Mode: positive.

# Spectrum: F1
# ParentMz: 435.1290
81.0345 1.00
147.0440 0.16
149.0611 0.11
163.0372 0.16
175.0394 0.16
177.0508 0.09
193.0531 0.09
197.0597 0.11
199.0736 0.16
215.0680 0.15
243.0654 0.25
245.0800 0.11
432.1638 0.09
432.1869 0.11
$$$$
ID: Ion formula probably C21H23O10+. A better scan would help confirm this. Retention time: 3.9 min.
Peak formulas, by exact mass: m/z 81.0345 C5H5O+; m/z 147.0440 C9H7O2+; m/z 175.0394 C10H7O3+; m/z 197.0597 C13H9O2+; m/z 243.0654 C14H11O4+; m/z 245.0800 C14H13O4+

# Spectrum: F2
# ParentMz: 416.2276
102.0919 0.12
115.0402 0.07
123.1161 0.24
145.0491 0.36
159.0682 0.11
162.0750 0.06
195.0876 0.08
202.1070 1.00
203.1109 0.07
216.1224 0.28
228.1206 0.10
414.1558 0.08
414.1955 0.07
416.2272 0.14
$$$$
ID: C20H34NO8+; most likely C20H33NO8 as [M+H]+. No structure assigned. A better scan would help confirm this. Retention time: 3.4 min.
Peak formulas, by exact mass: m/z 102.0919 C5H12NO+; m/z 123.1161 C9H15+; m/z 145.0491 C6H9O4+; m/z 159.0682 C10H9NO+•; m/z 202.1070 C9H16NO4+; m/z 216.1224 C10H18NO4+; m/z 416.2272 C20H34NO8+ precursor

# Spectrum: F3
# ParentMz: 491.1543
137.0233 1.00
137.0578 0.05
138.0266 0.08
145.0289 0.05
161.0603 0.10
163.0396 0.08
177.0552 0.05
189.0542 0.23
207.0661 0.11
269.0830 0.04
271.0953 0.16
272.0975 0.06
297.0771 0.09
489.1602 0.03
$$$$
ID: Ion formula probably C24H27O11+. Retention time: 3.4 min.
Peak formulas, by exact mass: m/z 137.0233 C7H5O3+; m/z 145.0289 C9H5O2+; m/z 161.0603 C10H9O2+; m/z 163.0396 C9H7O3+; m/z 177.0552 C10H9O3+; m/z 189.0542 C11H9O3+; m/z 207.0661 C11H11O4+; m/z 297.0771 C17H13O5+

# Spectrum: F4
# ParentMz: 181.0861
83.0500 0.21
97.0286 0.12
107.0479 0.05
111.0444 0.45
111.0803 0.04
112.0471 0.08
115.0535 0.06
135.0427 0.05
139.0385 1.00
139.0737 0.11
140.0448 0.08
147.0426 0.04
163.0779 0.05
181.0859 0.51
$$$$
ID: Ion formula probably C10H13O3+. The call may need more than this one scan. Retention time: 3.8 min.
Peak formulas, by exact mass: m/z 83.0500 C5H7O+; m/z 97.0286 C5H5O2+; m/z 111.0444 C6H7O2+; m/z 115.0535 C9H7+; m/z 139.0385 C7H7O3+; m/z 181.0859 C10H13O3+ precursor

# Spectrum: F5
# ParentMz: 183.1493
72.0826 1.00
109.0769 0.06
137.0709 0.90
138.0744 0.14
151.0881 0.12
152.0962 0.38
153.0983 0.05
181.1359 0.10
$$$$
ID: Ion formula C10H19N2O+; adduct and structure open. A better scan would help confirm this. Much of the strong signal is not assigned to this ion. Retention time: 4.1 min.

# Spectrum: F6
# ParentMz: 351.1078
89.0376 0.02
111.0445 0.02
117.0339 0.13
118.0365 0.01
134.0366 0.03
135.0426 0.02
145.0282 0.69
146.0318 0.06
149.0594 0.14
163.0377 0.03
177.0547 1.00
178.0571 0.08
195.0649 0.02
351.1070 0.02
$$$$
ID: Ion formula C17H19O8+; adduct and structure open. Class: Cinnamic acids and derivatives. Retention time: 3.9 min.
Possible structures (probability): 30% 3-O-Feruloylquinic acid, COc1cc(C=CC(=O)OC2CC(O)(C(=O)O)CC(O)C2O)ccc1O as [M+H-H2O]+; 10% 3-Feruloyl-1,5-quinolactone, COc1cc(C=CC(=O)OC2CC3(O)CC(OC3=O)C2O)ccc1O as [M+H]+; 8% 4-Feruloyl-1,5-quinolactone, COc1cc(C=CC(=O)OC2C(O)CC3(O)CC2OC3=O)ccc1O as [M+H]+; 7% 4-Feruloylquinic acid, COc1cc(C=CC(=O)OC2C(O)CC(O)(C(=O)O)CC2O)ccc1O as [M+H-H2O]+; 4% COc1cc(C=CC(=O)OC2CC(C(=O)O)=CC(O)C2O)ccc1O as [M+H]+; 41% something else
Peak formulas, by exact mass: m/z 117.0339 C8H5O+; m/z 145.0282 C9H5O2+; m/z 149.0594 C9H9O2+; m/z 177.0547 C10H9O3+; m/z 351.1070 C17H19O8+ precursor

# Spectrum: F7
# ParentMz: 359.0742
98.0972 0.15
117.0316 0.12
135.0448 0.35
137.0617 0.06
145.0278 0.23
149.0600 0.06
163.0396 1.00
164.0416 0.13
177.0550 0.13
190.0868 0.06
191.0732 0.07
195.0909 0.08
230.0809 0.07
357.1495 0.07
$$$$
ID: [M+Na]+ of C16H16O8; a weak lead is Dattelic acid, O=C(C=Cc1ccc(O)c(O)c1)OC1CC(C(=O)O)=CC(O)C1O or something close to it. A better scan would help confirm this. Retention time: 3.4 min.
Possible structures for C16H16O8 [M+Na]+ (probability): 19% Dattelic acid, O=C(C=Cc1ccc(O)c(O)c1)OC1CC(C(=O)O)=CC(O)C1O; 7% 3-Caffeoylquinic acid lactone, O=C(C=Cc1ccc(O)c(O)c1)OC1CC2(O)CC(OC2=O)C1O; 6% O=C(C=Cc1ccc(O)c(O)c1)OC(=O)C1=CC(O)C(O)C(O)C1; 6% O=C(C=Cc1ccc(O)c(O)c1)OC12CC(O)C(O)C(C1)OC2=O; 5% 4-o-caffeoylshikimic acid, O=C(C=Cc1ccc(O)c(O)c1)OC1C(O)C=C(C(=O)O)CC1O; 57% something else
Peak formulas, by exact mass: m/z 117.0316 C6H6NaO+; m/z 135.0448 C8H7O2+; m/z 145.0278 C9H5O2+; m/z 149.0600 C9H9O2+; m/z 163.0396 C9H7O3+; m/z 177.0550 C10H9O3+

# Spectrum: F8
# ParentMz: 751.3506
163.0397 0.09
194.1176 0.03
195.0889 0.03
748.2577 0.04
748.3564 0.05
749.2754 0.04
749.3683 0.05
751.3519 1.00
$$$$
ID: Ion formula probably C36H56NaO15+. A better scan would help confirm this. Retention time: 4.6 min.

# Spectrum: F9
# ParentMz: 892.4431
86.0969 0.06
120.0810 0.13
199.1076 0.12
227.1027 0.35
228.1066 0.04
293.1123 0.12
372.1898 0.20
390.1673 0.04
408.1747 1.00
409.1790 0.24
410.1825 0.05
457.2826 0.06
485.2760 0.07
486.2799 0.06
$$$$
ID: C45H62N7O12+; most likely C45H61N7O12 as [M+H]+. No structure assigned. Retention time: 4.9 min.
Peak formulas, by exact mass: m/z 86.0969 C5H12N+; m/z 120.0810 C8H10N+; m/z 199.1076 C9H15N2O3+; m/z 227.1027 C10H15N2O4+; m/z 293.1123 C14H17N2O5+; m/z 408.1747 C31H22N+

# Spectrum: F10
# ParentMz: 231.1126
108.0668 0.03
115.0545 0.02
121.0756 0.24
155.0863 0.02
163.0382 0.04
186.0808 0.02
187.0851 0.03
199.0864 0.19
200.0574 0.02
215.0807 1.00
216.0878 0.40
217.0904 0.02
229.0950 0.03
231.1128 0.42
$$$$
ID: C13H15N2O2+; most likely C13H14N2O2 as [M+H]+. No structure assigned. Retention time: 4.0 min.
Possible structures for C13H14N2O2 [M+H]+ (probability): 8% 2-methoxy-4-[(E)-2-(5-methyl-1H-pyrazol-3-yl)ethenyl]phenol, COc1cc(C=Cc2cc(C)[nH]n2)ccc1O; 5% 3-methoxy-4-[(E)-2-(5-methyl-1H-pyrazol-3-yl)ethenyl]phenol, COc1cc(O)ccc1C=Cc1cc(C)[nH]n1; 4% 2-methoxy-5-[2-(5-methyl-1H-pyrazol-3-yl)ethenyl]phenol, COc1ccc(C=Cc2cc(C)[nH]n2)cc1O; 83% something else
Peak formulas, by exact mass: m/z 121.0756 C7H9N2+; m/z 199.0864 C12H11N2O+; m/z 215.0807 C12H11N2O2+; m/z 231.1128 C13H15N2O2+ precursor

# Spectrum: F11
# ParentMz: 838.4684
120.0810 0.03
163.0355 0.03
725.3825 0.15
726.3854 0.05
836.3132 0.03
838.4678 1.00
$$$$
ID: C41H65N7NaO10+; most likely C41H65N7O10 as [M+Na]+. No structure assigned. A better scan would help confirm this. Retention time: 5.5 min.
Peak formulas, by exact mass: m/z 120.0810 C8H10N+; m/z 725.3825 C35H54N6NaO9+; m/z 838.4678 C41H65N7NaO10+ precursor

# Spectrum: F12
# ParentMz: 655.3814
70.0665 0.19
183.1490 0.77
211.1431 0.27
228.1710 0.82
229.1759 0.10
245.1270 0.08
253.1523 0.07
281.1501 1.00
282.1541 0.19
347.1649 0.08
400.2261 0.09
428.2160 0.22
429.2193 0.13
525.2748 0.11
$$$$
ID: C34H51N6O7+; most likely C34H50N6O7 as [M+H]+. No structure assigned. Retention time: 5.5 min.
Peak formulas, by exact mass: m/z 183.1490 C10H19N2O+; m/z 211.1431 C9H17N5O+•; m/z 228.1710 C11H22N3O2+; m/z 347.1649 C23H23O3+

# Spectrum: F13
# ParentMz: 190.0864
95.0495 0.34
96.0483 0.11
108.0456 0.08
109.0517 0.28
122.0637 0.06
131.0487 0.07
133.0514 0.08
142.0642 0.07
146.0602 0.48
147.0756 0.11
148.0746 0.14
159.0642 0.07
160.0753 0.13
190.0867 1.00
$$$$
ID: Ion formula C11H12NO2+; adduct and structure open. A better scan would help confirm this. Retention time: 3.1 min.
Peak formulas, by exact mass: m/z 95.0495 C6H7O+; m/z 109.0517 C6H7NO+•; m/z 131.0487 C9H7O+; m/z 133.0514 C8H7NO+•; m/z 142.0642 C10H8N+; m/z 146.0602 C9H8NO+; m/z 160.0753 C10H10NO+; m/z 190.0867 C11H12NO2+ precursor

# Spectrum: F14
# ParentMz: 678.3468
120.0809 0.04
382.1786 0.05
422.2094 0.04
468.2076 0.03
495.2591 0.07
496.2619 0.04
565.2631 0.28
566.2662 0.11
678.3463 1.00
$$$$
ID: Ion formula probably C34H49N5NaO8+. Retention time: 5.7 min.
Peak formulas, by exact mass: m/z 120.0809 C8H10N+; m/z 382.1786 C24H25NNaO2+; m/z 496.2619 C22H39N3NaO8+; m/z 565.2631 C28H38N4NaO7+; m/z 678.3463 C34H49N5NaO8+ precursor

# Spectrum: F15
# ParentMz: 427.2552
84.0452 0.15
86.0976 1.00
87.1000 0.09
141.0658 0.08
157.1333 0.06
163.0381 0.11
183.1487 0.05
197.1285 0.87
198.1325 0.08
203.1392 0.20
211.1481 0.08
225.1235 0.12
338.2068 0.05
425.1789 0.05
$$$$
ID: C20H35N4O6+; most likely C20H34N4O6 as [M+H]+. No structure assigned. Retention time: 4.0 min.
Possible structures for C20H34N4O6 [M+H]+ (probability): 7% CC(C)CC(NC(=O)C(CC(C)C)NC(=O)C1CCC(=O)N1)C(=O)NC(C)C(=O)O (in silico); 5% CCC(C)C(NC(=O)C1CCC(=O)N1)C(=O)NC(C(=O)NC(C)C(=O)O)C(C)CC (in silico); 3% CCC(C)C(NC(=O)C1CCC(=O)N1)C(=O)NC(CC(C)C)C(=O)NC(C)C(=O)O (in silico); 85% something else
Peak formulas, by exact mass: m/z 84.0452 C4H6NO+; m/z 141.0658 C6H9N2O2+; m/z 157.1333 C8H17N2O+; m/z 163.0381 C9H7O3+; m/z 183.1487 C10H19N2O+; m/z 197.1285 C10H17N2O2+; m/z 203.1392 C9H19N2O3+; m/z 211.1481 C16H19+; m/z 225.1235 C11H17N2O3+; m/z 338.2068 C17H28N3O4+

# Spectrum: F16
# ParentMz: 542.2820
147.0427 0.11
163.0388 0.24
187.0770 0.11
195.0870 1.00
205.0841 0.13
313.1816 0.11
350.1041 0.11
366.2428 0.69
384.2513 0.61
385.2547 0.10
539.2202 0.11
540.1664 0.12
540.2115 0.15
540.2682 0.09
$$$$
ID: C24H40N5O9+; most likely C24H39N5O9 as [M+H]+. No structure assigned. A better scan would help confirm this. Retention time: 3.9 min.
Peak formulas, by exact mass: m/z 147.0427 C7H5N3O+•; m/z 163.0388 C9H7O3+; m/z 205.0841 C10H11N3O2+•; m/z 366.2428 C22H30N4O+•

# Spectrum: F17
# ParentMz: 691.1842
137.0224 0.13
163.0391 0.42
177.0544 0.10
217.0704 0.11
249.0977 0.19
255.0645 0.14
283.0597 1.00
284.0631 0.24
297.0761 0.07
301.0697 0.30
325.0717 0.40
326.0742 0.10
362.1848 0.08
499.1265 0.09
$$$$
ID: Ion formula probably C32H35O17+. Retention time: 3.3 min.
Peak formulas, by exact mass: m/z 137.0224 C7H5O3+; m/z 163.0391 C9H7O3+; m/z 177.0544 C10H9O3+; m/z 217.0704 C9H13O6+; m/z 249.0977 C10H17O7+; m/z 255.0645 C15H11O4+; m/z 283.0597 C16H11O5+; m/z 297.0761 C17H13O5+; m/z 301.0697 C16H13O6+; m/z 325.0717 C18H13O6+

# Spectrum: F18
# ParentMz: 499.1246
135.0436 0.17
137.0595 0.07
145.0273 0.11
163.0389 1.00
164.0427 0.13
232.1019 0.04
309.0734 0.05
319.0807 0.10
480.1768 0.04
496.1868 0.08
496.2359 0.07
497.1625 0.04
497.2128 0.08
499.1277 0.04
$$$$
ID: Likely Isochlorogenic acid A, O=C(C=Cc1ccc(O)c(O)c1)OC1CC(O)(C(=O)O)CC(OC(=O)C=Cc2ccc(O)c(O)c2)C1O or a close isomer (C25H24O12, [M+H-H2O]+). A better scan would help confirm this. Retention time: 4.0 min.
Possible structures (probability): 23% Isochlorogenic acid A, O=C(C=Cc1ccc(O)c(O)c1)OC1CC(O)(C(=O)O)CC(OC(=O)C=Cc2ccc(O)c(O)c2)C1O as [M+H-H2O]+; 14% Cynarin, O=C(C=Cc1ccc(O)c(O)c1)OC1CC(OC(=O)C=Cc2ccc(O)c(O)c2)(C(=O)O)CC(O)C1O as [M+H-H2O]+; 11% 3,4-di-O-caffeoylquinic acid, O=C(C=Cc1ccc(O)c(O)c1)OC1CC(O)(C(=O)O)CC(O)C1OC(=O)C=Cc1ccc(O)c(O)c1 as [M+H-H2O]+; 9% 3,4-Dicaffeoyl-1,5-quinolactone, O=C(C=Cc1ccc(O)c(O)c1)OC1CC2(O)CC(OC2=O)C1OC(=O)C=Cc1ccc(O)c(O)c1 as [M+H]+; 5% 1,4-Dicaffeoylquinic acid, O=C(C=Cc1ccc(O)c(O)c1)OC1C(O)CC(OC(=O)C=Cc2ccc(O)c(O)c2)(C(=O)O)CC1O as [M+H-H2O]+; 38% something else
Peak formulas, by exact mass: m/z 135.0436 C8H7O2+; m/z 137.0595 C8H9O2+; m/z 163.0389 C9H7O3+; m/z 319.0807 C16H15O7+; m/z 499.1277 C25H23O11+ precursor

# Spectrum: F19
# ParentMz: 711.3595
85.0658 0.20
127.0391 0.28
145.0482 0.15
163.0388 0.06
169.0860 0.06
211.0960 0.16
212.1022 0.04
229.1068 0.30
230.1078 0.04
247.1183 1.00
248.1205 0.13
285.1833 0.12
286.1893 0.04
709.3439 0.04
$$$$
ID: Ion formula probably C36H55O14+. Retention time: 4.6 min.
Peak formulas, by exact mass: m/z 85.0658 C5H9O+; m/z 127.0391 C6H7O3+; m/z 163.0388 C9H7O3+; m/z 169.0860 C9H13O3+; m/z 211.0960 C11H15O4+; m/z 229.1068 C11H17O5+; m/z 247.1183 C11H19O6+

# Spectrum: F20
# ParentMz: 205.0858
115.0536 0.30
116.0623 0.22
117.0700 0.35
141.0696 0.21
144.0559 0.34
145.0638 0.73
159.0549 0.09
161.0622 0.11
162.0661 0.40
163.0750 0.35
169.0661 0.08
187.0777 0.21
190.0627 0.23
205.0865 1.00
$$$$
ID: Ion formula probably C12H13O3+. The call may need more than this one scan. Retention time: 3.9 min.

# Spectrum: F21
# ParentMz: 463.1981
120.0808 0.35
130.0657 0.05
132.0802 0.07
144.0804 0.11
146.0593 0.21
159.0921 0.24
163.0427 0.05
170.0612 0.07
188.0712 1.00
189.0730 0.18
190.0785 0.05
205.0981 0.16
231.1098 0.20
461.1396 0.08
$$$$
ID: C25H27N4O5+; most likely C25H26N4O5 as [M+H]+. No structure assigned. Class: Carboxylic acids and derivatives. Retention time: 4.6 min.
Possible structures for C25H26N4O5 [M+H]+ (probability): 18% O=C1CCC(C(=O)NC(Cc2ccccc2)C(=O)NC(Cc2c[nH]c3ccccc23)C(=O)O)N1 (in silico); 10% O=C(CCC1NC(=O)C(Cc2ccccc2)NC1=O)NC(Cc1c[nH]c2ccccc12)C(=O)O; 72% something else
Peak formulas, by exact mass: m/z 120.0808 C8H10N+; m/z 130.0657 C9H8N+; m/z 132.0802 C9H10N+; m/z 144.0804 C10H10N+; m/z 146.0593 C9H8NO+; m/z 159.0921 C10H11N2+; m/z 188.0712 C11H10NO2+; m/z 205.0981 C11H13N2O2+

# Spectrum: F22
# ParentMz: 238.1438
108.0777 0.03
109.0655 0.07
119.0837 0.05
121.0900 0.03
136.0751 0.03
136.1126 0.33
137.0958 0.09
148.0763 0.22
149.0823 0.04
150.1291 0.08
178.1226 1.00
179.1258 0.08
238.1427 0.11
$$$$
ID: C13H20NO3+; most likely C13H19NO3 as [M+H]+. No structure assigned. Retention time: 5.4 min.
Peak formulas, by exact mass: m/z 109.0655 C7H9O+; m/z 136.1126 C9H14N+; m/z 137.0958 C9H13O+; m/z 148.0763 C9H10NO+; m/z 178.1226 C11H16NO+; m/z 238.1427 C13H20NO3+ precursor

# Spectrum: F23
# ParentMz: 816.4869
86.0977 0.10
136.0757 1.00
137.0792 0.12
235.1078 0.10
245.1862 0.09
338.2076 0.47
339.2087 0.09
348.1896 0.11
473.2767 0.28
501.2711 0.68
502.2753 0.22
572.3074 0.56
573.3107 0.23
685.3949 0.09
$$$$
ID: C41H66N7O10+; most likely C41H65N7O10 as [M+H]+. No structure assigned. Retention time: 5.5 min.
Peak formulas, by exact mass: m/z 136.0757 C8H10NO+; m/z 235.1078 C12H15N2O3+; m/z 245.1862 C12H25N2O3+; m/z 572.3074 C29H42N5O7+

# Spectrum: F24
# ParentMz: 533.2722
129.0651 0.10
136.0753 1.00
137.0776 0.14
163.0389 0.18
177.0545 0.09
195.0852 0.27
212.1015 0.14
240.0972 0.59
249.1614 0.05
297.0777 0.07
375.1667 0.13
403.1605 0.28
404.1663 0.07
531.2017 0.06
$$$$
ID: Ion formula probably C25H37N6O7+. Retention time: 3.3 min.
Peak formulas, by exact mass: m/z 129.0651 C5H9N2O2+; m/z 136.0753 C8H10NO+; m/z 163.0389 C9H7O3+; m/z 177.0545 C10H9O3+; m/z 212.1015 C7H12N6O2+•; m/z 240.0972 C10H14N3O4+; m/z 375.1667 C18H23N4O5+; m/z 403.1605 C19H23N4O6+

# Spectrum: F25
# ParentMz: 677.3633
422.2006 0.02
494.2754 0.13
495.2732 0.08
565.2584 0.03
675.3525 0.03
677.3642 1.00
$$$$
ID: C34H50N6NaO7+; most likely C34H50N6O7 as [M+Na]+. No structure assigned. This ion alone may not settle the call. Retention time: 5.5 min.
Peak formulas, by exact mass: m/z 422.2006 C17H29N5NaO6+; m/z 677.3642 C34H50N6NaO7+ precursor

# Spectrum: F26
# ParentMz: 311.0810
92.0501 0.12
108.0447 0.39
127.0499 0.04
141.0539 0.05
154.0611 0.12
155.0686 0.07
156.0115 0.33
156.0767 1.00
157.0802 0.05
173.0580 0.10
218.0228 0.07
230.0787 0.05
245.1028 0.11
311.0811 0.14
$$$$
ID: [M+H]+ of C12H14N4O4S, probably Sulfadimethoxine, COc1cc(NS(=O)(=O)c2ccc(N)cc2)nc(OC)n1. Class: Benzene and substituted derivatives. Retention time: 4.4 min.
Possible structures for C12H14N4O4S [M+H]+ (probability): 79% Sulfadimethoxine, COc1cc(NS(=O)(=O)c2ccc(N)cc2)nc(OC)n1; 9% sulphamoprine, COc1cc(OC)nc(NS(=O)(=O)c2ccc(N)cc2)n1; 5% Sulfadoxine, COc1ncnc(NS(=O)(=O)c2ccc(N)cc2)c1OC; 7% something else
Peak formulas, by exact mass: m/z 92.0501 C6H6N+ (*c1ccc(N)cc1); m/z 108.0447 C6H6NO+; m/z 127.0499 C5H7N2O2+; m/z 141.0539 C7H9O3+; m/z 154.0611 C6H8N3O2+ (*Nc1cc(OC)nc(OC)n1); m/z 156.0115 C6H6NO2S+ (*S(=O)(=O)c1ccc(N)cc1); m/z 156.0767 C6H10N3O2+ (*Nc1cc(OC)nc(OC)n1); m/z 218.0228 C6H8N3O4S+ (*S(=O)(=O)Nc1cc(OC)nc(OC)n1); m/z 245.1028 C12H13N4O2+; m/z 311.0811 C12H15N4O4S+ precursor

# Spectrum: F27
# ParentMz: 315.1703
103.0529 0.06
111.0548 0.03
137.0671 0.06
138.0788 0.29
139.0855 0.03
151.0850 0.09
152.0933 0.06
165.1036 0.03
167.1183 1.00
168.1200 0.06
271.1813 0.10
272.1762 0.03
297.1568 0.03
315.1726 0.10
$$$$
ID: Ion formula probably C18H23N2O3+. Retention time: 5.6 min.
Peak formulas, by exact mass: m/z 138.0788 C7H10N2O+•; m/z 167.1183 C9H15N2O+; m/z 271.1813 C17H23N2O+; m/z 315.1726 C18H23N2O3+ precursor

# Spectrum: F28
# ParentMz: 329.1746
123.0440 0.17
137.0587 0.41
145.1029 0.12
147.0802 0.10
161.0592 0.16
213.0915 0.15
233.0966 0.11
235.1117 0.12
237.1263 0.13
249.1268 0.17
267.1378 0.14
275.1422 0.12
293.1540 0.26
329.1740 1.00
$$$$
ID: C20H25O4+; most likely C20H24O4 as [M+H]+. No structure assigned. Retention time: 4.8 min.
Peak formulas, by exact mass: m/z 123.0440 C7H7O2+; m/z 147.0802 C10H11O+; m/z 161.0592 C10H9O2+; m/z 213.0915 C14H13O2+; m/z 233.0966 C17H13O+; m/z 235.1117 C17H15O+; m/z 249.1268 C18H17O+; m/z 267.1378 C18H19O2+; m/z 275.1422 C20H19O+; m/z 293.1540 C20H21O2+; m/z 329.1740 C20H25O4+ precursor

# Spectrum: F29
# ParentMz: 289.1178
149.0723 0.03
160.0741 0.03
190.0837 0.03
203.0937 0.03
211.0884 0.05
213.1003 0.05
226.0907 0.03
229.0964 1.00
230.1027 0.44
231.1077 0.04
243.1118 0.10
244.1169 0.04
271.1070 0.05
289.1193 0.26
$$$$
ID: C15H17N2O4+; most likely C15H16N2O4 as [M+H]+. No structure assigned. Retention time: 3.5 min.
Peak formulas, by exact mass: m/z 229.0964 C13H13N2O2+; m/z 243.1118 C14H15N2O2+; m/z 271.1070 C15H15N2O3+; m/z 289.1193 C15H17N2O4+ precursor

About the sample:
Source given for the study: food metagenome
MS platform: maXis
This injection: method: C18 reversed-phase UHPLC, maXis Impact, positive mode; material: coffee; extract: ethanol
Data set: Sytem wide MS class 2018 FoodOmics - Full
